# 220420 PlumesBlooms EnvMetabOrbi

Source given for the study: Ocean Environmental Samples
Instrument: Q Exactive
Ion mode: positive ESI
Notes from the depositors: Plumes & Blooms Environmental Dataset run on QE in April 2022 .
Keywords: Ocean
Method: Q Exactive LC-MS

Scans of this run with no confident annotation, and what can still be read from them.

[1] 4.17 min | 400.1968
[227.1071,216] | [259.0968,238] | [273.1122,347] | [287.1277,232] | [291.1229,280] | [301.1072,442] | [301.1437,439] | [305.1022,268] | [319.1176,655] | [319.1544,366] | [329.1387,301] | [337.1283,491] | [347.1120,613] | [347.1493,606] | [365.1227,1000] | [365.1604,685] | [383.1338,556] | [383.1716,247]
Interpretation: Ion C19H30NO8+, likely [M+NH4]+ of C19H26O8; structure open.
Peak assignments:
  273.1122 = C16H17O4+
  287.1277 = C17H19O4+
  291.1229 = C16H19O5+
  301.1072 = C17H17O5+
  301.1437 = C18H21O4+
  305.1022 = C16H17O6+
  319.1176 = C17H19O6+
  319.1544 = C18H23O5+
  329.1387 = C19H21O5+
  337.1283 = C17H21O7+
  347.1493 = C19H23O6+
  365.1604 = C19H25O7+

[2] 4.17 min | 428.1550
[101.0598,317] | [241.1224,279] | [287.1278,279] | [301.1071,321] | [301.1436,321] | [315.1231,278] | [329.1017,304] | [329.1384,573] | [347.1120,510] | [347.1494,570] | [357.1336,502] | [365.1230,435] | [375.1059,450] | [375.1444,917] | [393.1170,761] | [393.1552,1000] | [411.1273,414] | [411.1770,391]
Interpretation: Ion C19H26NO10+, likely [M+NH4]+ of C19H22O10; structure open.
Peak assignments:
  101.0598 = C5H9O2+
  241.1224 = C16H17O2+
  287.1278 = C17H19O4+
  301.1071 = C17H17O5+
  301.1436 = C18H21O4+
  315.1231 = C18H19O5+
  329.1017 = C18H17O6+
  347.1120 = C18H19O7+
  365.1230 = C18H21O8+

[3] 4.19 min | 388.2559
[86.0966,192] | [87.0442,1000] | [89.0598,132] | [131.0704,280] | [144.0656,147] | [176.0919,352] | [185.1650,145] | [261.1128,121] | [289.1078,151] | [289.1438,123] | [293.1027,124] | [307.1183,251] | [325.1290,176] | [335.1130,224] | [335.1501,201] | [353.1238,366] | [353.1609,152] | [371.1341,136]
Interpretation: By mass alone: 144.0656 C6H10NO3+, 131.0704 C6H11O3+, 89.0598 C4H9O2+, 87.0442 C4H7O2+, 86.0966 C5H12N+.

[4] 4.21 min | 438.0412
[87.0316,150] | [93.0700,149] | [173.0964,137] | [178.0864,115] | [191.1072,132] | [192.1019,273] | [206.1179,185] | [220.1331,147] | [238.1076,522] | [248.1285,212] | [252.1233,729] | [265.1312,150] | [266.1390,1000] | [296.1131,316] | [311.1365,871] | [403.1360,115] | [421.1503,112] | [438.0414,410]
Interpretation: By mass alone: 93.0700 C7H9+.

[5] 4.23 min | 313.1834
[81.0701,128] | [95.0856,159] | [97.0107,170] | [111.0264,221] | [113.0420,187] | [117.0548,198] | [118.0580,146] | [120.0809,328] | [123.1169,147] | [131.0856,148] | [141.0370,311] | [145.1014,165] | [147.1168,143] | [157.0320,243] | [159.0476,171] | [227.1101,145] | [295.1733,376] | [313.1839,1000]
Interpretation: Neutral losses: H2O to 295.1733. By mass alone: 147.1168 C11H15+, 123.1169 C9H15+, 117.0548 C5H9O3+, 95.0856 C7H11+, 81.0701 C6H9+.

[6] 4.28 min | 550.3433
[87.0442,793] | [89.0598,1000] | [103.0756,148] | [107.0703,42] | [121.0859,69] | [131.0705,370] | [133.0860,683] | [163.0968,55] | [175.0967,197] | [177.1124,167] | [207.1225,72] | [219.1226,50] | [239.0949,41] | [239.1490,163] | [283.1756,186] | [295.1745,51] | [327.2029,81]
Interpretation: Ion C23H52NO13+, likely [M+NH4]+ of C23H48O13; structure open.
Peak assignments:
  87.0442 = C4H7O2+
  89.0598 = C4H9O2+
  103.0756 = C5H11O2+
  107.0703 = C4H11O3+
  121.0859 = C5H13O3+
  131.0705 = C6H11O3+
  133.0860 = C6H13O3+
  163.0968 = C7H15O4+
  175.0967 = C8H15O4+
  177.1124 = C8H17O4+
  207.1225 = C9H19O5+
  219.1226 = C10H19O5+
  239.1490 = C10H23O6+
  283.1756 = C12H27O7+
  295.1745 = C13H27O7+

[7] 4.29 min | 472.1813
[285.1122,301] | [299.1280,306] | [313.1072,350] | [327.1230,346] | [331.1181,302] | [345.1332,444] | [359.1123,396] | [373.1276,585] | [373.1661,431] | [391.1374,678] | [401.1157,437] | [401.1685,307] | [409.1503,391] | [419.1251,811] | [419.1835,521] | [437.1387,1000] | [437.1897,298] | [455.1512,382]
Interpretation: Ion formula C21H30NO11+; adduct and structure open.
Peak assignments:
  299.1280 = C18H19O4+
  313.1072 = C18H17O5+
  327.1230 = C19H19O5+
  331.1181 = C18H19O6+
  345.1332 = C19H21O6+
  359.1123 = C19H19O7+
  373.1276 = C20H21O7+
  401.1685 = C18H27NO9+•
  409.1503 = C20H25O9+

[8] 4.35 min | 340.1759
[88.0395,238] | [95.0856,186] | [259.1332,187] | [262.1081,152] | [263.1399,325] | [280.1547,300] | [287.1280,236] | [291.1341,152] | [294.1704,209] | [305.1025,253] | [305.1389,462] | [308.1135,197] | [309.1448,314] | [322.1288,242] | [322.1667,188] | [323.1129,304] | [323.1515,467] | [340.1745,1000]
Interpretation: Ion formula C17H26NO6+; adduct and structure open.
Peak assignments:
  95.0856 = C7H11+
  259.1332 = C16H19O3+
  262.1081 = C14H16NO4+
  280.1547 = C15H22NO4+
  287.1280 = C17H19O4+
  294.1704 = C16H24NO4+
  305.1389 = C17H21O5+
  340.1745 = precursor

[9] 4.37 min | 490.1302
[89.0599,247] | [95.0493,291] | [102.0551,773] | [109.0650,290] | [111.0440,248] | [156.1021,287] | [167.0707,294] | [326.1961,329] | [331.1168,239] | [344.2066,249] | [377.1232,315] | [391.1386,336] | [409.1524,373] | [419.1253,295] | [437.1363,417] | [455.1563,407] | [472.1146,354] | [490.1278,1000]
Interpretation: By mass alone: 167.0707 C9H11O3+, 156.1021 C8H14NO2+, 111.0440 C6H7O2+, 109.0650 C7H9O+, 102.0551 C4H8NO2+, 95.0493 C6H7O+, 89.0599 C4H9O2+.

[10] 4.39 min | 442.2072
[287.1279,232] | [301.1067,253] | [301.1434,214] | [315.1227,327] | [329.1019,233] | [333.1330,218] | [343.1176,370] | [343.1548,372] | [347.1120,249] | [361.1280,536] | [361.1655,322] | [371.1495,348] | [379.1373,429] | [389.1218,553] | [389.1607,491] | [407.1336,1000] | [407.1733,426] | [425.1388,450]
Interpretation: Ion C21H32NO9+, likely [M+NH4]+ of C21H28O9; structure open.
Peak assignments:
  301.1434 = C18H21O4+
  315.1227 = C18H19O5+
  329.1019 = C18H17O6+
  333.1330 = C18H21O6+
  343.1176 = C19H19O6+
  343.1548 = C20H23O5+
  347.1120 = C18H19O7+
  361.1280 = C19H21O7+
  361.1655 = C20H25O6+
  371.1495 = C21H23O6+
  389.1607 = C21H25O7+

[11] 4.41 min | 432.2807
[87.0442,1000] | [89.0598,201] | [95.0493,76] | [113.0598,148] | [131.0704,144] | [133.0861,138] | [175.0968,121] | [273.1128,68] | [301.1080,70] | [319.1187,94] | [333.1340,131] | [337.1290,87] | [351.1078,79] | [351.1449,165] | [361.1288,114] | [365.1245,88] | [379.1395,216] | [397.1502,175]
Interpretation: [M+NH4]+ of C18H38O10; probably Nonaethylene glycol, OCCOCCOCCOCCOCCOCCOCCOCCOCCO or a near isomer.
Peak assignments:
  87.0442 = C4H7O2+
  89.0598 = C4H9O2+
  95.0493 = C6H7O+
  113.0598 = C6H9O2+
  131.0704 = C6H11O3+
  133.0861 = C6H13O3+
  175.0968 = C8H15O4+
Candidates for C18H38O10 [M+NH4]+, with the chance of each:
  Nonaethylene glycol, OCCOCCOCCOCCOCCOCCOCCOCCOCCO 28%
  not listed 72%

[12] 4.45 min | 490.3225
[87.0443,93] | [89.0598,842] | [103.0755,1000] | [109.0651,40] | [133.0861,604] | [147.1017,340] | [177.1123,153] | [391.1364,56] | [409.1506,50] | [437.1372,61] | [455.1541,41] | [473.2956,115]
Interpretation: Likely COCCOCCOCCOCCOCCOCCOCCOCCOCCOCCO (C21H44O11, [M+NH4]+).
Peak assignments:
  87.0443 = C4H7O2+
  89.0598 = C4H9O2+
  103.0755 = C5H11O2+
  109.0651 = C7H9O+
  133.0861 = C6H13O3+
  147.1017 = C7H15O3+
  177.1123 = C8H17O4+
  473.2956 = C21H45O11+
Candidates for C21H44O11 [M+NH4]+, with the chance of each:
  COCCOCCOCCOCCOCCOCCOCCOCCOCCOCCO 73%
  not listed 27%

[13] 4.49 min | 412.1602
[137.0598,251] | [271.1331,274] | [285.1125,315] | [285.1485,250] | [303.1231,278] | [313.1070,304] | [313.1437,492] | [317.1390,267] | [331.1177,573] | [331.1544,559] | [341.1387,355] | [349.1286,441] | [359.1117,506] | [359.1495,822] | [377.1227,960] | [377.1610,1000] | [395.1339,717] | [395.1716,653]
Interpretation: Ion C19H26NO9+, likely [M+NH4]+ of C19H22O9; structure open.
Peak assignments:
  137.0598 = C8H9O2+
  271.1331 = C17H19O3+
  285.1125 = C17H17O4+
  285.1485 = C18H21O3+
  303.1231 = C17H19O5+
  313.1070 = C18H17O5+
  317.1390 = C18H21O5+
  331.1177 = C18H19O6+
  349.1286 = C18H21O7+
  377.1227 = C19H21O8+
  395.1339 = C19H23O9+

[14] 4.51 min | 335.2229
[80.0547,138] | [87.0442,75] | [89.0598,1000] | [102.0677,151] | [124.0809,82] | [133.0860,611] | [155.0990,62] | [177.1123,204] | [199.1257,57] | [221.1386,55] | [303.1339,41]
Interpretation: Ion C20H31O4+, likely [M+H]+ of C20H30O4; structure open.
Peak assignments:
  87.0442 = C4H7O2+
Candidates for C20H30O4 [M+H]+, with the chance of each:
  Prostaglandin J2, CCCCCC(O)C=CC1C(=O)C=CC1CC=CCCCC(=O)O 28%
  not listed 72%

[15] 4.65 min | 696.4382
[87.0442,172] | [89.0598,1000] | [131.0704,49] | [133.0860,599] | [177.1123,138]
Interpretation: Likely HO-PEG15-OH, OCCOCCOCCOCCOCCOCCOCCOCCOCCOCCOCCOCCOCCOCCOCCO (C30H62O16, [M+NH4]+). Class: Organooxygen compounds.
Peak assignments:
  87.0442 = C4H7O2+
  89.0598 = C4H9O2+
  131.0704 = C6H11O3+
  133.0860 = C6H13O3+
  177.1123 = C8H17O4+
Candidates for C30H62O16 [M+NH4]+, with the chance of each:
  HO-PEG15-OH, OCCOCCOCCOCCOCCOCCOCCOCCOCCOCCOCCOCCOCCOCCOCCO 89%
  not listed 11%

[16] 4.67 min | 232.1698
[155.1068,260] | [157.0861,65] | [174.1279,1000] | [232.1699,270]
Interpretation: Ion C15H22NO+, likely [M+H]+ of C15H21NO; structure open.
Peak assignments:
  174.1279 = C12H16N+
  232.1699 = precursor

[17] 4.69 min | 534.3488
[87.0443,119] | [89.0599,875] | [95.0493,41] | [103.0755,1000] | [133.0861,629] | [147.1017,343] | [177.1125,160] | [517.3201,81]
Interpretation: Likely COCCOCCOCCOCCOCCOCCOCCOCCOCCOCCOCCO (C23H48O12, [M+NH4]+).
Peak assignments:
  87.0443 = C4H7O2+
  89.0599 = C4H9O2+
  95.0493 = C6H7O+
  103.0755 = C5H11O2+
  133.0861 = C6H13O3+
  147.1017 = C7H15O3+
  177.1125 = C8H17O4+
Candidates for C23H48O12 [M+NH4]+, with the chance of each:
  COCCOCCOCCOCCOCCOCCOCCOCCOCCOCCOCCO 75%
  not listed 25%

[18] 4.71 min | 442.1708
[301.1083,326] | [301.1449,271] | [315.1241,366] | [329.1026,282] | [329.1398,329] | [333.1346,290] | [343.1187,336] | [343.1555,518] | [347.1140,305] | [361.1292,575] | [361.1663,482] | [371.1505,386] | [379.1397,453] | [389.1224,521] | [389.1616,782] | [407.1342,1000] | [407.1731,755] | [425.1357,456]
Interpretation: Ion C20H28NO10+, likely [M+NH4]+ of C20H24O10; structure open.

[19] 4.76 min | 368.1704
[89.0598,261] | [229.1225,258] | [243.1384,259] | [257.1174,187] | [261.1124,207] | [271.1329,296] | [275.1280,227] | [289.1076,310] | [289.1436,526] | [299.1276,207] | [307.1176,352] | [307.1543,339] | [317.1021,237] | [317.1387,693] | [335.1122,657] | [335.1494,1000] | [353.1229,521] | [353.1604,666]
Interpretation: Ion formula probably C18H26NO7+.
Peak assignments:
  89.0598 = C4H9O2+
  229.1225 = C15H17O2+
  243.1384 = C16H19O2+
  257.1174 = C16H17O3+
  261.1124 = C15H17O4+
  271.1329 = C17H19O3+
  275.1280 = C16H19O4+
  289.1076 = C16H17O5+
  289.1436 = C17H21O4+
  307.1176 = C16H19O6+
  307.1543 = C17H23O5+

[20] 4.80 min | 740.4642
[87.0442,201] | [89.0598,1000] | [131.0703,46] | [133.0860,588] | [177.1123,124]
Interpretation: Likely HO-PEG16-OH, OCCOCCOCCOCCOCCOCCOCCOCCOCCOCCOCCOCCOCCOCCOCCOCCO (C32H66O17, [M+NH4]+). Class: Organooxygen compounds.
Peak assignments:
  87.0442 = C4H7O2+
  89.0598 = C4H9O2+
  131.0703 = C6H11O3+
  133.0860 = C6H13O3+
  177.1123 = C8H17O4+
Candidates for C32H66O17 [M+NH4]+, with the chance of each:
  HO-PEG16-OH, OCCOCCOCCOCCOCCOCCOCCOCCOCCOCCOCCOCCOCCOCCOCCOCCO 84%
  not listed 16%

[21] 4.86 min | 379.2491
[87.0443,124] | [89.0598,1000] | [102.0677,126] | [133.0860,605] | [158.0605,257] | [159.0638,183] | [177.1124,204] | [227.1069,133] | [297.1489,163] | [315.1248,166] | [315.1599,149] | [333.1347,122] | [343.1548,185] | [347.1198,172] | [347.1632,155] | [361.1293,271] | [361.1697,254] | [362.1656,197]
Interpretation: Ion formula probably C22H35O5+. A better scan would help confirm this.

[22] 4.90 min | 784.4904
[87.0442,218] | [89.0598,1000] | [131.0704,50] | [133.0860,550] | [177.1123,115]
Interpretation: Likely HO-PEG17-OH, OCCOCCOCCOCCOCCOCCOCCOCCOCCOCCOCCOCCOCCOCCOCCOCCOCCO (C34H70O18, [M+NH4]+). Class: Organooxygen compounds.
Peak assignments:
  87.0442 = C4H7O2+
  89.0598 = C4H9O2+
  131.0704 = C6H11O3+
  133.0860 = C6H13O3+
  177.1123 = C8H17O4+
Candidates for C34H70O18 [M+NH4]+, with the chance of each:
  HO-PEG17-OH, OCCOCCOCCOCCOCCOCCOCCOCCOCCOCCOCCOCCOCCOCCOCCOCCOCCO 87%
  not listed 13%

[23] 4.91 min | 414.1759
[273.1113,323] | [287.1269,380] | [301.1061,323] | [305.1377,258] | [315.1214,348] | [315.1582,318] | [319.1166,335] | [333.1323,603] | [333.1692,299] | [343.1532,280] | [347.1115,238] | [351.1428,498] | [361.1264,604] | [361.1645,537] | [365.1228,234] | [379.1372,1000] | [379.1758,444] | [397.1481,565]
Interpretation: Ion C19H28NO9+, likely [M+NH4]+ of C19H24O9; structure open.

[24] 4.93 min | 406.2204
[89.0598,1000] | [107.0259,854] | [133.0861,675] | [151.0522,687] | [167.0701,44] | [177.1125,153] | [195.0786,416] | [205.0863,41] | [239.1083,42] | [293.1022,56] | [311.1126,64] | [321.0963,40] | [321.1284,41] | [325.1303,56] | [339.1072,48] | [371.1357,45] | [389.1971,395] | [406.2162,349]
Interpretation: [M+NH4]+ of C16H33ClO8; best candidate, uncertain: OCCOCCOCCOCCOCCOCCOCCOCCCl.
Peak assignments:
  89.0598 = C4H9O2+
  107.0259 = C4H8ClO+
  133.0861 = C6H13O3+
  151.0522 = C6H12ClO2+
  167.0701 = C9H11O3+
  177.1125 = C8H17O4+
  195.0786 = C8H16ClO3+
  406.2162 = precursor
Candidates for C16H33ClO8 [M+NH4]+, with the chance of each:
  OCCOCCOCCOCCOCCOCCOCCOCCCl 66%
  not listed 34%

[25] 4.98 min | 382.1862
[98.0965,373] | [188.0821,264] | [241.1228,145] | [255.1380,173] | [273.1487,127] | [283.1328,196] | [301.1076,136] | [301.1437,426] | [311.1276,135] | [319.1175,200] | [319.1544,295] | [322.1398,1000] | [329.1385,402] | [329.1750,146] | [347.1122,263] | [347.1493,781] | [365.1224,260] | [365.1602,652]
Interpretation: Ion formula C19H28NO7+; adduct and structure open.
Peak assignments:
  241.1228 = C16H17O2+
  255.1380 = C17H19O2+
  273.1487 = C17H21O3+
  283.1328 = C18H19O3+
  301.1076 = C17H17O5+
  301.1437 = C18H21O4+
  311.1276 = C19H19O4+
  319.1175 = C17H19O6+
  319.1544 = C18H23O5+
  329.1385 = C19H21O5+
  347.1493 = C19H23O6+
  365.1602 = C19H25O7+
